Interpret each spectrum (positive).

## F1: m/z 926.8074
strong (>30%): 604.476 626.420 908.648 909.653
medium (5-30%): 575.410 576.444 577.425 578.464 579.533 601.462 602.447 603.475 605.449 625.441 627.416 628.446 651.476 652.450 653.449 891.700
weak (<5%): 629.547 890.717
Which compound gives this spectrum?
The ion is C59H106NO6+. What was isolated is the M+2 isotope of that ion. Eluted at 27.4 min.

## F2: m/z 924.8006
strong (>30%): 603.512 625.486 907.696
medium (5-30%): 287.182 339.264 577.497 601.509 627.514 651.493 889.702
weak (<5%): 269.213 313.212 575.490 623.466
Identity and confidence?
Best ion formula, uncertain: C59H106NO6+. Much of the strong signal is not assigned to this ion. Eluted at 27.4 min.

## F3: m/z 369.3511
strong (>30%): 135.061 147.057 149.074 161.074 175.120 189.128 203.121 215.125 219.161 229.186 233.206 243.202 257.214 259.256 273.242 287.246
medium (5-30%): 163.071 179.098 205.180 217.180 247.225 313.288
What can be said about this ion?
The ion is C27H45+. A better scan would help confirm this. Much of the strong signal is not assigned to this ion. Eluted at 27.4 min.

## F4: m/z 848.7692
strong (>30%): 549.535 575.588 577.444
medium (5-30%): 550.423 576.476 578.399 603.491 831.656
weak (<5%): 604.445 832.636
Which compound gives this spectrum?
Best ion formula, uncertain: C53H102NO6+. A better scan would help confirm this. Eluted at 27.4 min.

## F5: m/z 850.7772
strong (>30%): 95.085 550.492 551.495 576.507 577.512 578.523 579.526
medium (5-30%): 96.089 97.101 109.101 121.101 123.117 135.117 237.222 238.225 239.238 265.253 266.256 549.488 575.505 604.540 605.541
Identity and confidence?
Best ion formula, uncertain: C53H102NO6+. What was isolated is the M+2 isotope of that ion. Eluted at 27.5 min.

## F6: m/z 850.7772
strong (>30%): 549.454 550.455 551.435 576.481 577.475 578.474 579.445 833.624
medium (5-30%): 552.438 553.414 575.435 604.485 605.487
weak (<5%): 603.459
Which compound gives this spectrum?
Best ion formula, uncertain: C53H102NO6+. What was isolated is the M+2 isotope of that ion. Eluted at 27.5 min.

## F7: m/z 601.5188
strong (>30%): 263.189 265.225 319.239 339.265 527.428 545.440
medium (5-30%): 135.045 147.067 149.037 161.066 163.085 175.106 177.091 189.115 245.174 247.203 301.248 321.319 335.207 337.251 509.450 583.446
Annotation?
Best ion formula, uncertain: C39H69O4+. A better scan would help confirm this. Much of the strong signal is not assigned to this ion. Eluted at 27.5 min.

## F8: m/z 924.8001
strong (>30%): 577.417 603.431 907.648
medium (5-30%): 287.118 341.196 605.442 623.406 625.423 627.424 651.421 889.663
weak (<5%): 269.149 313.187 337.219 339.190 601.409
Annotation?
Best ion formula, uncertain: C59H106NO6+. Much of the strong signal is not assigned to this ion. Eluted at 27.6 min.

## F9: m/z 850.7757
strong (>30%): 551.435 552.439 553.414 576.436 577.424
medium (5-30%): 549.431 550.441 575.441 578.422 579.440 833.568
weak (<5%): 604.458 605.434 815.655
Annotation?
Best ion formula, uncertain: C53H102NO6+. What was isolated is the M+2 isotope of that ion. Eluted at 27.6 min.

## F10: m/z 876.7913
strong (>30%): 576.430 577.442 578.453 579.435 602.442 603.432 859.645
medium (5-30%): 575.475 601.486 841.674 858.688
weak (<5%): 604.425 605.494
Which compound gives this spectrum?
Best ion formula, uncertain: C55H104NO6+. What was isolated is the M+2 isotope of that ion. Eluted at 27.6 min.

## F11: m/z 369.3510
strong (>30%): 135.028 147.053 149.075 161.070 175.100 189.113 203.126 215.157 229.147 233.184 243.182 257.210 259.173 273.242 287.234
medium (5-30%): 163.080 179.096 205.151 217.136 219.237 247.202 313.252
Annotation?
The ion is C27H45+. A better scan would help confirm this. Much of the strong signal is not assigned to this ion. Eluted at 27.7 min.

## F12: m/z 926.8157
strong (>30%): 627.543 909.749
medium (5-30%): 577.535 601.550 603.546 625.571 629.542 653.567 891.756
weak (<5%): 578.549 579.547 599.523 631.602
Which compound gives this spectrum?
Best ion formula, uncertain: C59H108NO6+. Eluted at 27.7 min.

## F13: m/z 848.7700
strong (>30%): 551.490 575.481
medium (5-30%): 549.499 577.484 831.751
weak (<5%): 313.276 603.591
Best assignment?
Best ion formula, uncertain: C53H102NO6+. A better scan would help confirm this. Eluted at 27.7 min.

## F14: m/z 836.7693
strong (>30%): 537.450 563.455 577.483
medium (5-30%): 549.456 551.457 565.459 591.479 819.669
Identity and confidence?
Best ion formula, uncertain: C52H102NO6+. Much of the strong signal is not assigned to this ion. Eluted at 27.8 min.

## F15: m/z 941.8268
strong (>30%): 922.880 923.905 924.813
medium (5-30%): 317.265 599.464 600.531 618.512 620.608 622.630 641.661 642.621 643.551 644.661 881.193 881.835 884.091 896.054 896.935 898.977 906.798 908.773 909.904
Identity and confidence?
Best ion formula, uncertain: C59H109N2O6+. Another ion of the same compound would help confirm this. Eluted at 27.8 min.

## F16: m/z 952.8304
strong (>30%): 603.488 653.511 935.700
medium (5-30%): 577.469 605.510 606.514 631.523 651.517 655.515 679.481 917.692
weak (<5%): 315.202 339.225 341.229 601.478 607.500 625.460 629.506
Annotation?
The ion is C61H110NO6+. A better scan would help confirm this. Eluted at 27.8 min.

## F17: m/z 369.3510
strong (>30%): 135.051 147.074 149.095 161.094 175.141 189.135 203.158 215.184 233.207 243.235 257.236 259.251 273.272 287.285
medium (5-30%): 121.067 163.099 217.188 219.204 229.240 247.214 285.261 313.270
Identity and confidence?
The ion is C27H45+. A better scan would help confirm this. Much of the strong signal is not assigned to this ion. Eluted at 27.8 min.

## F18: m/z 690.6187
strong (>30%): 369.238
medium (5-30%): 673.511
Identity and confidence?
Best ion formula, uncertain: C47H80NO2+. Much of the strong signal is not assigned to this ion. Eluted at 27.9 min.

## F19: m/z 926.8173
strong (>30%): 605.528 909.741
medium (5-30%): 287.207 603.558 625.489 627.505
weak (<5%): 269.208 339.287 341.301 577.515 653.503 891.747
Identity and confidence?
Best ion formula, uncertain: C59H108NO6+. A better scan would help confirm this. Much of the strong signal is not assigned to this ion. Eluted at 27.9 min.

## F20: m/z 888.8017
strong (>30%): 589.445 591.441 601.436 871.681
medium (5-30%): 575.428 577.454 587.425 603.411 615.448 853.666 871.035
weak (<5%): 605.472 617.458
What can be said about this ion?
Best ion formula, uncertain: C56H106NO6+. Much of the strong signal is not assigned to this ion. Eluted at 27.9 min.

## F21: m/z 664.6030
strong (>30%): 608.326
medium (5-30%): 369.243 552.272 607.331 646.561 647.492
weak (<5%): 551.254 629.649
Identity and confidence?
Best ion formula, uncertain: C45H78NO2+. A better scan would help confirm this. Much of the strong signal is not assigned to this ion. Eluted at 27.9 min.

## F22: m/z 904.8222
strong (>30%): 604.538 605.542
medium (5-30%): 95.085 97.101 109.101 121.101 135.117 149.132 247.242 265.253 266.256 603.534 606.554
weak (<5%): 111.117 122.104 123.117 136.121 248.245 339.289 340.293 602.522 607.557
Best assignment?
The ion is C57H108NO6+. What was isolated is the M+2 isotope of that ion. Eluted at 27.9 min.

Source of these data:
Organism: Homo sapiens
Acquired on: LTQ Velos ETD
Run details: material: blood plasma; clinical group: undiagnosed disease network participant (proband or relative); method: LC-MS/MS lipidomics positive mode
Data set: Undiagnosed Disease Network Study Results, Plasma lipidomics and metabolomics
